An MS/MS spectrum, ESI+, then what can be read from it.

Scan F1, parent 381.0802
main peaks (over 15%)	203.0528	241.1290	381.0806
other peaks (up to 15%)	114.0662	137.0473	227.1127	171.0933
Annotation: Ion formula C15H18NaO10+; adduct and structure open. A better scan would help confirm this. Elutes at 0.3 min.
Peak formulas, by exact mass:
- 203.0528: C6H12NaO6+
- 381.0806: C15H18NaO10+ precursor

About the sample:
Source given for the study: food metagenome
Instrument: maXis
This injection: extract: ethanol-water; method: C18 reverse phase, positive ESI, maXis Impact HD; material: food
Project: GFOP - Food - Plate1-26;28
Keywords: Food, Global FoodOmics, GFOP, Beverage
